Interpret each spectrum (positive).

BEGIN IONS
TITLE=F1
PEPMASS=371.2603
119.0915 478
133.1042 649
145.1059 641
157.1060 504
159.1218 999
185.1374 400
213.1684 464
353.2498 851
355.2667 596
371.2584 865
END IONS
The ion is C24H35O3+. Much of the strong signal is not assigned to this ion. Retention time: 284 s.

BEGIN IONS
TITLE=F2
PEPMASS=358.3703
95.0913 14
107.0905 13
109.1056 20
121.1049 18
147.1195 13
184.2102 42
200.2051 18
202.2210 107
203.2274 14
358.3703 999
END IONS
The ion is C22H48NO2+. A better scan would help confirm this. Retention time: 285 s.

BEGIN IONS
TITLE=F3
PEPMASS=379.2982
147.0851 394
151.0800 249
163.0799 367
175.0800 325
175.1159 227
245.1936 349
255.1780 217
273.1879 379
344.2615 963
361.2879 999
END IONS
Tentative composition C22H39N2O3+. A better scan would help confirm this. Much of the strong signal is not assigned to this ion. Retention time: 303 s.

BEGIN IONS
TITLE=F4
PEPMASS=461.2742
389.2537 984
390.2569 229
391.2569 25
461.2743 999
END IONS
C21H42NaO9+; most likely C21H42O9 as [M+Na]+. No structure assigned. (p = 0.78). Retention time: 289 s.
Ranked candidates for C21H42O9 [M+Na]+: CC(O)COC(C)COC(C)COC(C)COC(C)COC(C)COCCC(=O)O, p=24% | CC(O)COC(C)COC(C)COC(C)COC(C)COC(C)COC(C)C(=O)O (in silico), p=11% | other, p=65%

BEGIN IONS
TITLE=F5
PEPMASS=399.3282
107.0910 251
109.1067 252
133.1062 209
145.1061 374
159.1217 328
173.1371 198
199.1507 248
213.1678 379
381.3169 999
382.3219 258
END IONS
The ion is C27H43O2+. A better scan would help confirm this. Much of the strong signal is not assigned to this ion. Retention time: 296 s.

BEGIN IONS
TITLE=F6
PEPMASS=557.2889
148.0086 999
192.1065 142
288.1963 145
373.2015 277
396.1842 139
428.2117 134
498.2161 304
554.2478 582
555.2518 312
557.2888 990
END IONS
Tentative composition C25H46N2NaO8S+. This ion alone may not settle the call. Retention time: 281 s.

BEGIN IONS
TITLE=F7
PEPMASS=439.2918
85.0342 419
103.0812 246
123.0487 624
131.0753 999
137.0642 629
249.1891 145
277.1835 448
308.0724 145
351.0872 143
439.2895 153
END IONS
Tentative composition C21H43O9+. This ion alone may not settle the call. Much of the strong signal is not assigned to this ion. Retention time: 292 s.

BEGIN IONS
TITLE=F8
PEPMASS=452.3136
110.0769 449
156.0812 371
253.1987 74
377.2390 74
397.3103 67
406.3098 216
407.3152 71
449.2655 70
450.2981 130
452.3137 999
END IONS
Tentative composition C24H42N3O5+. Retention time: 274 s.

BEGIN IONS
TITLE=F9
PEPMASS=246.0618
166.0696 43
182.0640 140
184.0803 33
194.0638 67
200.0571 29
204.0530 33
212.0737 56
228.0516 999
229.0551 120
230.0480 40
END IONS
Neutral losses: H2O to 228.0516. Formula candidates: C9H12NO7+ 0.89. The first would be C9H11NO7 as [M+H]+. Retention time: 266 s.

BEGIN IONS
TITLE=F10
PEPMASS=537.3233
85.0348 228
126.0265 339
144.1062 115
287.2257 192 C19H29NO+•
358.2053 112 C18H32NO4S+
411.3268 132
412.3087 644 C23H42NO5+
413.3122 182
535.3115 278
537.3220 999 C25H49N2O8S+ precursor
END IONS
C25H49N2O8S+; most likely C25H48N2O8S as [M+H]+. No structure assigned. Class: Fatty Acyls. A better scan would help confirm this. (p = 0.87). Retention time: 291 s.
Ranked candidates for C25H48N2O8S [M+H]+: C[N+](C)(C)CC(CC(=O)[O-])OC(=O)CCCCCCCCCCCCCCC(=O)NCCS(=O)(=O)O (in silico), p=18% | other, p=82%

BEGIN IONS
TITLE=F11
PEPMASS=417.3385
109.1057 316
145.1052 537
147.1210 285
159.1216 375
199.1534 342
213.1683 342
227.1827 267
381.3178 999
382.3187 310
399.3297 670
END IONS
The ion is C27H45O3+. A better scan would help confirm this. Much of the strong signal is not assigned to this ion. Retention time: 297 s.

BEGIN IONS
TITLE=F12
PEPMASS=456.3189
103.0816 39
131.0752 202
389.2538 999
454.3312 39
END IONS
C21H46NO9+; most likely C21H42O9 as [M+NH4]+. No structure assigned. A better scan would help confirm this. (p = 0.73). Retention time: 292 s.

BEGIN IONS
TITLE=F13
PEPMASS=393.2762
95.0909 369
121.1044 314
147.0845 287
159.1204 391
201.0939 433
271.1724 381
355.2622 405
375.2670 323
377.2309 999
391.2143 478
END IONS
Neutral losses: H2O to 375.2670. Retention time: 286 s.

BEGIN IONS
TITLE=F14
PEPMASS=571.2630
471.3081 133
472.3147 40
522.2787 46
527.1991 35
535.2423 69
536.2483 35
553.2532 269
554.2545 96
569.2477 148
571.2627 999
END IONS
Neutral losses: H2O to 553.2532, 2 H2O to 535.2423. Retention time: 297 s.

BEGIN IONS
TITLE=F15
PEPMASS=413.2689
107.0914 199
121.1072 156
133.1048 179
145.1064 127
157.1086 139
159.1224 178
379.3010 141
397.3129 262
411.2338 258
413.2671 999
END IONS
Tentative composition C24H38NaO4+. A better scan would help confirm this. Much of the strong signal is not assigned to this ion. Retention time: 289 s.

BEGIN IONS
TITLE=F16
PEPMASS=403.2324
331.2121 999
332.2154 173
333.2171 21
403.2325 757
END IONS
C18H36NaO8+; most likely C18H36O8 as [M+Na]+. No structure assigned. (p = 0.85). Retention time: 269 s.
Ranked candidates for C18H36O8 [M+Na]+: CC(O)COC(C)COC(C)COC(C)COC(C)COCCC(=O)O, p=30% | CCC(C)COCCOCCOCCOCCOCCOCCC(=O)O, p=12% | CC(O)COC(C)COC(C)COC(C)COC(C)COC(C)C(=O)O (in silico), p=3% | other, p=55%

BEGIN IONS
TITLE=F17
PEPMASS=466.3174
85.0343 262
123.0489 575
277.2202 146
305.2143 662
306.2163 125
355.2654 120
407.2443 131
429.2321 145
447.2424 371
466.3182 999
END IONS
The ion is C26H44NO6+. Retention time: 315 s.

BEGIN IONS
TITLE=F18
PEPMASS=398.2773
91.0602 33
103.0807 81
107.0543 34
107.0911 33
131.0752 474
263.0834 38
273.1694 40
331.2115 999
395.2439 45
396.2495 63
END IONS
Tentative composition C18H40NO8+. This ion alone may not settle the call. Retention time: 268 s.

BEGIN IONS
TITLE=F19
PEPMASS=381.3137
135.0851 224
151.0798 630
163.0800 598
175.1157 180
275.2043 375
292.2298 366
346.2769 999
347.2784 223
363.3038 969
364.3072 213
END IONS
Tentative composition C22H41N2O3+. A better scan would help confirm this. Much of the strong signal is not assigned to this ion. Retention time: 319 s.

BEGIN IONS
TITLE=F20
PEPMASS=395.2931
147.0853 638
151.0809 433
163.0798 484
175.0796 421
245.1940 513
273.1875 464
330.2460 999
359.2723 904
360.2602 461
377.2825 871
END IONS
Tentative composition C22H39N2O4+. A better scan would help confirm this. Much of the strong signal is not assigned to this ion. Retention time: 298 s.

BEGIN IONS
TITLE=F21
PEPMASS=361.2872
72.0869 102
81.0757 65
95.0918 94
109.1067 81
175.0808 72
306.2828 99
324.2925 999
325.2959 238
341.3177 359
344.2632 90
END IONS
Tentative composition C22H37N2O2+. A better scan would help confirm this. Much of the strong signal is not assigned to this ion. Retention time: 309 s.

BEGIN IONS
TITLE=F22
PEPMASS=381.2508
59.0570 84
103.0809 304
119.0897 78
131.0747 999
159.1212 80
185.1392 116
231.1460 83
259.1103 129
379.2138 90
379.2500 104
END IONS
Tentative composition C18H37O8+. This ion alone may not settle the call. Much of the strong signal is not assigned to this ion. Retention time: 269 s.

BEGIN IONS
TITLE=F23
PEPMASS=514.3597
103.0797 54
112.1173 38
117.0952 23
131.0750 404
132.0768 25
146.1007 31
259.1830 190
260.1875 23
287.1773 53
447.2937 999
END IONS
Tentative composition C24H52NO10+. A better scan would help confirm this. Retention time: 313 s.

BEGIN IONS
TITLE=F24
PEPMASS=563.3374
85.0345 106
121.1059 56
126.0269 231
144.1070 92
277.2203 200 C15H33O2S+
437.3393 99 C25H45N2O4+
438.3253 671
439.3274 185
561.3348 106
563.3387 999
END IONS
C27H51N2O8S+; most likely C27H50N2O8S as [M+H]+. No structure assigned. (p = 0.70). Retention time: 307 s.
Ranked candidates for C27H50N2O8S [M+H]+: C[N+](C)(C)CC(CC(=O)[O-])OC(=O)CCCCCCCC=CCCCCCCCC(=O)NCCS(=O)(=O)O (in silico), p=18% | other, p=82%

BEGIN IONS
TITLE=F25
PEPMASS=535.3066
85.0349 107
126.0270 307
144.1067 114
147.1215 81 C8H19S+
249.1888 300 C13H29O2S+
409.3091 115 C23H41N2O4+
410.2934 667 C23H40NO5+
411.2956 189
463.2858 73
535.3076 999
END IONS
Tentative composition C25H47N2O8S+. (p = 0.64). Retention time: 280 s.
Ranked candidates for C25H46N2O8S [M+H]+: C[N+](C)(C)CC(CC(=O)[O-])OC(=O)CCCCCCCC=CCCCCCC(=O)NCCS(=O)(=O)O (in silico), p=22% | other, p=78%

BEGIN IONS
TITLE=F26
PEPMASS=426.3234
147.1219 134
159.1219 104
161.1366 126
247.1724 144
261.1886 108
355.2664 999 C24H35O2+
356.2698 272
373.2763 373 C24H37O3+
374.2803 118
411.2236 173
END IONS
Tentatively cholic acid, CC(CCC(=O)O)C1CCC2C3C(O)CC4CC(O)CCC4(C)C3CC(O)C12C or a related isomer (C24H40O5, [M+NH4]+). A better scan would help confirm this. (p = 0.65). Retention time: 324 s.
Ranked candidates for C24H40O5 [M+NH4]+: cholic acid, CC(CCC(=O)O)C1CCC2C3C(O)CC4CC(O)CCC4(C)C3CC(O)C12C, p=9% | 1,3,12-Trihydroxycholan-24-oic acid, CC(CCC(=O)O)C1CCC2C3CCC4CC(O)CC(O)C4(C)C3CC(O)C12C, p=5% | CC(CCC(=O)O)C1CC(O)C2C3CCC4CC(O)CCC4(C)C3C(O)CC12C, p=3% | other, p=83%

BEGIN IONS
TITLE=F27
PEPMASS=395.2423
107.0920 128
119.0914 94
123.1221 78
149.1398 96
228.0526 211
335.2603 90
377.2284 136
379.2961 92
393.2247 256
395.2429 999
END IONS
Tentative composition C20H36NaO6+. A better scan would help confirm this. Retention time: 276 s.

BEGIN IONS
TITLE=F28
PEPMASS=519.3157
188.0746 24
197.1329 15
310.1847 23
328.2066 15
447.2947 600 C21H44NaO8+
448.2983 143
449.3010 25
517.3134 16
517.3478 23
519.3157 999
END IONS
Tentative composition C24H48NaO10+. This ion alone may not settle the call. (p = 0.72). Retention time: 308 s.

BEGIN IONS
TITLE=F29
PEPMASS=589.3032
299.1423 96 C17H19N2O3+
348.2099 174 C22H26N3O+
392.1997 121 C23H26N3O3+
406.2141 156 C24H28N3O3+
421.2390 205
464.2203 999 C26H30N3O5+
465.2266 925 C26H31N3O5+•
466.2335 508
467.2376 108
589.3043 355 C33H41N4O6+ precursor
END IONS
C33H41N4O6+; most likely C33H40N4O6 as [M+H]+. No structure assigned. Class: Tetrapyrroles and derivatives. (p = 0.87). Retention time: 292 s.
Ranked candidates for C33H40N4O6 [M+H]+: CC=C1C(=CC2=NC(=Cc3[nH]c(CC4NC(=O)C(CC)=C4C)c(C)c3CCC(=O)O)C(CCC(=O)O)=C2C)NC(=O)C1C (in silico), p=13% | other, p=87%

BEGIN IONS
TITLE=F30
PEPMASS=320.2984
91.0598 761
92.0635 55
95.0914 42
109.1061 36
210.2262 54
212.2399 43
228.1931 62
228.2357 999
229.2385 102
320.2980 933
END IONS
Tentative composition C21H38NO+. A better scan would help confirm this. Much of the strong signal is not assigned to this ion. Retention time: 298 s.

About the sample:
Source: Mus musculus
Mass spectrometer: impact
Latitude and longitude as deposited: 32.84 N, 117.26 W
Method: LC-MS C18 positive ESI, maXis Impact
Health: Chagas disease (infected)
Treatment: Trypanosoma cruzi infection (CL+Luc)
Extract: 50% methanol
Infection phase: post
Time: day 14 post-infection
Material: feces
MassIVE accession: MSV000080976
